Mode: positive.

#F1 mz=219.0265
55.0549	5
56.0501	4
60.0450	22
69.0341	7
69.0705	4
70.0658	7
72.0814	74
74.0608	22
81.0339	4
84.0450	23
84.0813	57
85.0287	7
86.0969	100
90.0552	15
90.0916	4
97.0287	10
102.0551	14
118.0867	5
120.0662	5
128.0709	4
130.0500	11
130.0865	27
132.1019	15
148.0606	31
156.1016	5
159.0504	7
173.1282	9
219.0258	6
By mass alone: 130.0500 C5H8NO3+, 102.0551 C4H8NO2+, 97.0287 C5H5O2+, 90.0552 C3H8NO2+, 85.0287 C4H5O2+, 84.0450 C4H6NO+, 74.0608 C3H8NO+, 70.0658 C4H8N+, 69.0341 C4H5O+, 60.0450 C2H6NO+. No formula scored well. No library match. Observed at 0.3 min.

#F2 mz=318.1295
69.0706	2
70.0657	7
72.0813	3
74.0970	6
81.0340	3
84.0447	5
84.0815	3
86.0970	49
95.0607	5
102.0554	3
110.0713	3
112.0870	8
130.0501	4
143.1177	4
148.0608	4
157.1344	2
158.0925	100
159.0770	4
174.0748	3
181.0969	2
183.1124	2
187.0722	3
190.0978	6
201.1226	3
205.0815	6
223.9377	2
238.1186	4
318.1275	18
Likely formula C12H19N3O7 ([M+H]+, ion C12H20N3O7+). A better scan would help confirm this. Observed at 0.4 min.
Peak formulas, by exact mass: 70.0657 C4H8N+ | 74.0970 C4H12N+ | 84.0447 C4H6NO+ | 86.0970 C5H12N+ | 95.0607 C5H7N2+ | 112.0870 C5H10N3+ | 130.0501 C5H8NO3+ | 158.0925 C6H12N3O2+ | 159.0770 C6H11N2O3+ | 190.0978 C10H12N3O+ | 205.0815 C7H13N2O5+ | 238.1186 C11H16N3O3+ (loss of CH4O4) | 318.1275 C12H20N3O7+ precursor
Possible structures for C12H19N3O7 [M+H]+ (probability): <small>D</small>-Fructose-<small>L</small>-histidine, O=C(O)C(Cc1cnc[nH]1)NCC(=O)C(O)C(O)C(O)CO: 12% | N-(1-Deoxy-1-fructosyl)histidine, O=C(O)C(Cc1c[nH]cn1)NCC1(O)OC(CO)C(O)C1O: 5% | something else: 83%

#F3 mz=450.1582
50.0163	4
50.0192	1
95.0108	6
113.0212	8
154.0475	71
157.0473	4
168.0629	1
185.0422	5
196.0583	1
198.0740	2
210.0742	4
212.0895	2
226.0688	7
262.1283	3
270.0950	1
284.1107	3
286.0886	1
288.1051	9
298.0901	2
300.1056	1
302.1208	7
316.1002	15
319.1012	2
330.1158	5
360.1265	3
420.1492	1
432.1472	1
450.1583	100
Likely formula C16H29NO12 ([M+Na]+, ion C16H29NNaO12+). Observed at 0.3 min.
Peak formulas, by exact mass: 95.0108 C3H4NaO2+ | 113.0212 C3H6NaO3+ | 154.0475 C5H9NNaO3+ | 157.0473 C5H10NaO4+ | 185.0422 C6H10NaO5+ | 210.0742 C8H13NNaO4+ | 226.0688 C8H13NNaO5+ | 262.1283 C11H20NO6+ | 284.1107 C11H19NNaO6+ | 288.1051 C10H19NNaO7+ | 302.1208 C11H21NNaO7+ | 316.1002 C11H19NNaO8+ | 330.1158 C12H21NNaO8+ | 450.1583 C16H29NNaO12+ precursor

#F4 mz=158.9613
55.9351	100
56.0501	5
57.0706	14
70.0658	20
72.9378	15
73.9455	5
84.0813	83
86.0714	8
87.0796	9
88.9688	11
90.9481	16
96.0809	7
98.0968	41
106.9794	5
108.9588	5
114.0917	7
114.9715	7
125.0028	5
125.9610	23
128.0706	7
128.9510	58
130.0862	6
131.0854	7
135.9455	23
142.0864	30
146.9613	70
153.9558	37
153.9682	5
Probably not a sample metabolite as such: iron adduct ion, FeC3H5NO3+. Observed at 0.2 min.

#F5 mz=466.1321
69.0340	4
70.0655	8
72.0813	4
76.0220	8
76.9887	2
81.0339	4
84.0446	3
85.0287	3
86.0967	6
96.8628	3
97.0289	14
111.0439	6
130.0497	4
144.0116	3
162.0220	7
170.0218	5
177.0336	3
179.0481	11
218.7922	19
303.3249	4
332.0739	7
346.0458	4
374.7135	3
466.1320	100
By mass alone: 130.0497 C5H8NO3+, 111.0439 C6H7O2+, 97.0289 C5H5O2+, 86.0967 C5H12N+, 85.0287 C4H5O2+, 84.0446 C4H6NO+, 81.0339 C5H5O+, 72.0813 C4H10N+, 70.0655 C4H8N+, 69.0340 C4H5O+. No formula scored well. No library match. Observed at 0.3 min.

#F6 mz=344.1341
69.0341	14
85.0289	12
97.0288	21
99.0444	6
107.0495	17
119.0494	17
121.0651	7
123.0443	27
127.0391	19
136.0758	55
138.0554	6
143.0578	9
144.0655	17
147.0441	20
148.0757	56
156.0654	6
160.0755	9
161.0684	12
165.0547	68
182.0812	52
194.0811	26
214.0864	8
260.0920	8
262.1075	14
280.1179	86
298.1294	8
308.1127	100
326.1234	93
Likely N-Fructosyl tyrosine, O=C(O)C(Cc1ccc(O)cc1)NCC1(O)OC(CO)C(O)C1O or a close isomer (C15H21NO8, [M+H]+). Likely class: Carboxylic acids and derivatives. Observed at 0.3 min.
Peak formulas, by exact mass: 69.0341 C4H5O+ | 85.0289 C4H5O2+ | 97.0288 C5H5O2+ | 99.0444 C5H7O2+ | 107.0495 C7H7O+ | 119.0494 C8H7O+ | 121.0651 C8H9O+ | 123.0443 C7H7O2+ | 127.0391 C6H7O3+ | 136.0758 C8H10NO+ | 138.0554 C7H8NO2+ | 144.0655 C6H10NO3+ | 147.0441 C9H7O2+ | 148.0757 C9H10NO+ | 156.0654 C7H10NO3+ | 160.0755 C10H10NO+ | 165.0547 C9H9O3+ | 182.0812 C9H12NO3+ | 194.0811 C10H12NO3+ | 214.0864 C13H12NO2+ | 260.0920 C14H14NO4+ (loss of CH8O4) | 262.1075 C14H16NO4+ (loss of CH6O4) | 280.1179 C14H18NO5+ (loss of CH2O2 + H2O) | 298.1294 C14H20NO6+ (loss of CH2O2) | 308.1127 C15H18NO6+ (loss of 2 H2O) | 326.1234 C15H20NO7+ (loss of H2O)
Possible structures for C15H21NO8 [M+H]+ (probability): N-(1-deoxy-fructopyranos-1-yl)-tyrosine betaine, O=C(O)C(Cc1ccc(O)cc1)NCC1(O)OCC(O)C(O)C1O: 18% | N-Fructosyl tyrosine, O=C(O)C(Cc1ccc(O)cc1)NCC1(O)OC(CO)C(O)C1O: 17% | O=C(O)C(Cc1ccc(O)cc1)NCC(=O)C(O)C(O)C(O)CO: 3% | something else: 62%

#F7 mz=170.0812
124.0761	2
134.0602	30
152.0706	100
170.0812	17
Likely pyridoxine, Cc1ncc(CO)c(CO)c1O or a close isomer (C8H11NO3, [M+H]+). Likely class: Pyridines and derivatives. Observed at 0.3 min.
Peak formulas, by exact mass: 134.0602 C8H8NO+ (loss of 2 H2O) | 152.0706 C8H10NO2+ (loss of H2O) | 170.0812 C8H12NO3+ precursor
Possible structures for C8H11NO3 [M+H]+ (probability): pyridoxine, Cc1ncc(CO)c(CO)c1O: 46% | something else: 54%

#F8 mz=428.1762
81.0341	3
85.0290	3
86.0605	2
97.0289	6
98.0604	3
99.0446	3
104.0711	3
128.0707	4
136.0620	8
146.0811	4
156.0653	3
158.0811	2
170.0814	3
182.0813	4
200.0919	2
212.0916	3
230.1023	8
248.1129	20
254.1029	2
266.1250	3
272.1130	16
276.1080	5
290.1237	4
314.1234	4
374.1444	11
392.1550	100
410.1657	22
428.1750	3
Likely formula C16H29NO12 ([M+H]+, ion C16H30NO12+). Observed at 0.3 min.
Peak formulas, by exact mass: 97.0289 C5H5O2+ | 128.0707 C6H10NO2+ | 230.1023 C10H16NO5+ | 248.1129 C10H18NO6+ | 276.1080 C11H18NO7+ | 314.1234 C14H20NO7+ | 374.1444 C16H24NO9+ (loss of 3 H2O) | 392.1550 C16H26NO10+ (loss of 2 H2O) | 410.1657 C16H28NO11+ (loss of H2O) | 428.1750 C16H30NO12+ precursor

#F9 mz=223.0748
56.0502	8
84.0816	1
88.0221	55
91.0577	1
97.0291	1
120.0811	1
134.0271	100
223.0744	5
[M+H]+ of C7H14N2O4S, probably Cystathionine, NC(CCSCC(N)C(=O)O)C(=O)O. Likely class: Carboxylic acids and derivatives. Observed at 0.3 min.
Peak formulas, by exact mass: 56.0502 C3H6N+ | 88.0221 C3H6NS+ | 134.0271 C4H8NO2S+ (loss of C3H7NO2) | 223.0744 C7H15N2O4S+ precursor
Possible structures for C7H14N2O4S [M+H]+ (probability): Cystathionine, NC(CCSCC(N)C(=O)O)C(=O)O: 90% | something else: 10%

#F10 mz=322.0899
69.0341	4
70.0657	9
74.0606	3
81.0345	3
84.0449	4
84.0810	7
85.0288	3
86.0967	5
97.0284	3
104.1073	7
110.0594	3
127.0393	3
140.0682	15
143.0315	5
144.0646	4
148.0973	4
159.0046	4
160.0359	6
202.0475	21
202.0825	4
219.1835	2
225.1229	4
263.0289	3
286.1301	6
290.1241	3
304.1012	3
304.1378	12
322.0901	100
Likely O=CC(NCC(O)C(O)CO)C(O)C(O)C(O)CO or a close isomer (C10H21NO8, [M+K]+). Likely class: Organooxygen compounds. Another ion of the same compound would help confirm this. Observed at 0.3 min.
Peak formulas, by exact mass: 69.0341 C4H5O+ | 70.0657 C4H8N+ | 74.0606 C3H8NO+ | 81.0345 C5H5O+ | 84.0449 C4H6NO+ | 84.0810 C5H10N+ | 85.0288 C4H5O2+ | 86.0967 C5H12N+ | 97.0284 C5H5O2+ | 104.1073 C5H14NO+ | 110.0594 C6H8NO+ | 127.0393 C6H7O3+ | 148.0973 C6H14NO3+ | 202.0475 C6H13KNO4+ | 322.0901 C10H21KNO8+ precursor

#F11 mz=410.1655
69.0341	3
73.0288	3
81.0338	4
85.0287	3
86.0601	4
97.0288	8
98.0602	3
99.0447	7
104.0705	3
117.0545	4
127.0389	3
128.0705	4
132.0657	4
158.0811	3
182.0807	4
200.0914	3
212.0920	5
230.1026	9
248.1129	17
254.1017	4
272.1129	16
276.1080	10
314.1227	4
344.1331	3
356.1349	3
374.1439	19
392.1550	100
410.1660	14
Best ion formula, uncertain: C16H28NO11+. Observed at 0.4 min.
Peak formulas, by exact mass: 81.0338 C5H5O+ | 86.0601 C4H8NO+ | 97.0288 C5H5O2+ | 99.0447 C5H7O2+ | 128.0705 C6H10NO2+ | 132.0657 C5H10NO3+ | 182.0807 C9H12NO3+ | 212.0920 C10H14NO4+ | 230.1026 C10H16NO5+ | 248.1129 C10H18NO6+ | 272.1129 C12H18NO6+ | 276.1080 C11H18NO7+ | 392.1550 C16H26NO10+ (loss of H2O) | 410.1660 C16H28NO11+ precursor

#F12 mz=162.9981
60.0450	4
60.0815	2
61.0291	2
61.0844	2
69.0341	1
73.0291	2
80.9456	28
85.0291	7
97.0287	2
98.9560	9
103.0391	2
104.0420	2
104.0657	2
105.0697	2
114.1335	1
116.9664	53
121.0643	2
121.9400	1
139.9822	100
Likely inorganic or metal-containing ion. Observed at 0.2 min.

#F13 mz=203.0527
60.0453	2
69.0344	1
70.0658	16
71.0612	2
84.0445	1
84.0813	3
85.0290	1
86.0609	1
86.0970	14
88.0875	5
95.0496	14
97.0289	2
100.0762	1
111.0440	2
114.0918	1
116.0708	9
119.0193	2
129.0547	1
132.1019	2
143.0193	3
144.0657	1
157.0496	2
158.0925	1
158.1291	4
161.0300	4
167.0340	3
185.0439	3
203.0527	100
By mass alone: 84.0445 C4H6NO+. No formula scored well. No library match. Observed at 0.3 min.

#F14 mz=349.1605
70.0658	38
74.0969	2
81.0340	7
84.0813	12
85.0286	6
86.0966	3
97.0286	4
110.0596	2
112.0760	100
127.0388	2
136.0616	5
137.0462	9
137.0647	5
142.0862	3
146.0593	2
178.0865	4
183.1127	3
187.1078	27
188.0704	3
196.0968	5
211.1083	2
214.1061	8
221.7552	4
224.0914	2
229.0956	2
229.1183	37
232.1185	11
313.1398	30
Best ion formula, uncertain: C14H25N2O8+. Observed at 0.4 min.
Peak formulas, by exact mass: 70.0658 C4H8N+ | 81.0340 C5H5O+ | 84.0813 C5H10N+ | 85.0286 C4H5O2+ | 97.0286 C5H5O2+ | 112.0760 C6H10NO+ | 136.0616 C4H10NO4+ | 187.1078 C8H15N2O3+ | 196.0968 C10H14NO3+ | 229.1183 C10H17N2O4+ | 232.1185 C10H18NO5+ | 313.1398 C14H21N2O6+ (loss of 2 H2O)
Possible structures for C14H24N2O8 [M+H]+ (probability): CC(NC(=O)C1CCCN1CC1(O)OC(CO)C(O)C1O)C(=O)O (in silico): 11% | something else: 89%

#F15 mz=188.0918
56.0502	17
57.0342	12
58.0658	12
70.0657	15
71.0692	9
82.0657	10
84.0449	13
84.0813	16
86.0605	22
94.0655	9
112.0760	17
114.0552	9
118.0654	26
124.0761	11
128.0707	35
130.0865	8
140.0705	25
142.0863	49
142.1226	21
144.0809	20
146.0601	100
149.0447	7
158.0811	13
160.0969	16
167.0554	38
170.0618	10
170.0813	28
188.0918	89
Ion formula C8H14NO4+; adduct and structure open. Observed at 0.3 min.
Peak formulas, by exact mass: 56.0502 C3H6N+ | 57.0342 C3H5O+ | 58.0658 C3H8N+ | 70.0657 C4H8N+ | 82.0657 C5H8N+ | 84.0449 C4H6NO+ | 84.0813 C5H10N+ | 86.0605 C4H8NO+ | 94.0655 C6H8N+ (loss of C2H6O4) | 112.0760 C6H10NO+ (loss of C2H4O3) | 114.0552 C5H8NO2+ (loss of C3H6O2) | 124.0761 C7H10NO+ (loss of CH2O2 + H2O) | 128.0707 C6H10NO2+ (loss of C2H4O2) | 130.0865 C6H12NO2+ (loss of C2H2O2) | 140.0705 C7H10NO2+ (loss of CH4O2) | 142.0863 C7H12NO2+ (loss of CH2O2) | 158.0811 C7H12NO3+ (loss of CH2O) | 160.0969 C7H14NO3+ (loss of CO) | 170.0813 C8H12NO3+ (loss of H2O) | 188.0918 C8H14NO4+ precursor

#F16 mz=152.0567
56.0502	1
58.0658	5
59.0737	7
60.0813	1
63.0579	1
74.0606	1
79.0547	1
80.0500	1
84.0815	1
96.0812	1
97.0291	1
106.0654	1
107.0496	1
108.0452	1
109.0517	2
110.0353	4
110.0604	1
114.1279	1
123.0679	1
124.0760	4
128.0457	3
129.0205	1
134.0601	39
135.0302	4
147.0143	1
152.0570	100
Ion formula C5H6N5O+; adduct and structure open. Observed at 0.3 min.

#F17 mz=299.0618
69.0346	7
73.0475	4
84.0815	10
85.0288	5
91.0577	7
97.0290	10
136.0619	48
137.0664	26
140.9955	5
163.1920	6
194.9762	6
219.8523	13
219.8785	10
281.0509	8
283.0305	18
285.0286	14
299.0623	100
Precursor loses H2O to 281.0509. By mass alone: 136.0619 C5H6N5+, 97.0290 C5H5O2+, 85.0288 C4H5O2+, 84.0815 C5H10N+. No formula scored well. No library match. Observed at 0.4 min.

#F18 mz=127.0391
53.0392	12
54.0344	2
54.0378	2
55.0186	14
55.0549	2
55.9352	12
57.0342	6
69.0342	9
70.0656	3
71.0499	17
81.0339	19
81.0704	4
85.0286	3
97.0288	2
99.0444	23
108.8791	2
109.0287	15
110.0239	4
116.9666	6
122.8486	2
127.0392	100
Precursor loses H2O to 109.0287, CO to 99.0444, CH2O2 to 81.0339, C2H2O3 to 53.0392. By mass alone: 109.0287 C6H5O2+, 99.0444 C5H7O2+, 97.0288 C5H5O2+, 85.0286 C4H5O2+, 81.0339 C5H5O+, 69.0342 C4H5O+, 57.0342 C3H5O+, 54.0344 C3H4N+, 53.0392 C4H5+. No formula scored well. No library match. Observed at 0.4 min.

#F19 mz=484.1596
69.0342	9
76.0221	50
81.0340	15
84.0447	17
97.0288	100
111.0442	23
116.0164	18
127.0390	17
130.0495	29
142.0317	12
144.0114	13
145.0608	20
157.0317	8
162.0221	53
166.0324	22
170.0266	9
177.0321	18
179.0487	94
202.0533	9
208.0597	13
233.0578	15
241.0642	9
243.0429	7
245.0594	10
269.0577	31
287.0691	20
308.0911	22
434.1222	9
By mass alone: 145.0608 C5H9N2O3+, 127.0390 C6H7O3+, 111.0442 C6H7O2+, 97.0288 C5H5O2+, 84.0447 C4H6NO+, 81.0340 C5H5O+, 69.0342 C4H5O+. No formula scored well. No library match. Observed at 0.4 min.

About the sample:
The study covers: Botrytis cinerea, Bacillus subtilis
Mass spectrometer: Q Exactive HF
Study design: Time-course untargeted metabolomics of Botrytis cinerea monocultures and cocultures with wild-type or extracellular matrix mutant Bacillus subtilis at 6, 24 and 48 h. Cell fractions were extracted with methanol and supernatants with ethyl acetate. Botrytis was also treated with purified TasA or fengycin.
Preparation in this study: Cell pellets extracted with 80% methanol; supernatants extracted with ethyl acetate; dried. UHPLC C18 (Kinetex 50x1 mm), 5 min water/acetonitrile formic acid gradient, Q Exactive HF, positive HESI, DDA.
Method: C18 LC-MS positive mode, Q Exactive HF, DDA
Project: Botrytis-Bacillus - Interaction
